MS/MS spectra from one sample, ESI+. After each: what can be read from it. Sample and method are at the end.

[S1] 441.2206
large: m/z 441.2209 [precursor], 381.1998 [C17H30N2NaO6+], 355.1842 [C15H28N2NaO6+], 251.1729 [C12H24N2NaO2+]
small: m/z 99.0441 [C5H7O2+], 311.1937 [C14H28N2NaO4+], 321.1784 [C15H26N2NaO4+], 181.1675 [C9H22N2Na+], 352.1143, 87.0442 [C4H7O2+], 277.1524 [C13H22N2NaO3+], 353.2039 [C16H30N2NaO5+]
Result: Ion formula probably C19H34N2NaO8+. Retention 230 s.

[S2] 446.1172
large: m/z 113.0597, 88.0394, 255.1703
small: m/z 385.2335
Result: Fragments with one fitting formula: 113.0597 C6H9O2+, 88.0394 C3H6NO2+. No confident formula. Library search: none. Retention 230 s.

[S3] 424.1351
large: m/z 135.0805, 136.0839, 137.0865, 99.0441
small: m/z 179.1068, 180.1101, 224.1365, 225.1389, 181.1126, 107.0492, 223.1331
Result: Tentative formulas, best first: C18H22N3O9+ (score 0.79, explains 84%). If right, neutral C18H21N3O9, [M+H]+. Assuming C18H22N3O9+: fragment formulas: 225.1389 C15H17N2+, 223.1331 C13H19O3+, 179.1068 C11H15O2+, 135.0805 C9H11O+, 107.0492 C7H7O+, 99.0441 C5H7O2+. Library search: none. Retention 229 s.

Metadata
Source: Homo sapiens
Instrument: Q Exactive
Study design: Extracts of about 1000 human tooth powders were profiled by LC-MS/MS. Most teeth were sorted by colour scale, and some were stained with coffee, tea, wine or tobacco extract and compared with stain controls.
Clinical group: no disease reported
Extract: methanol-water (1:1)
Material: tooth powder
Method: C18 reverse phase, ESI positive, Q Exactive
Study: phase2 1000 teeth
Tags: Teeth, Stains
MassIVE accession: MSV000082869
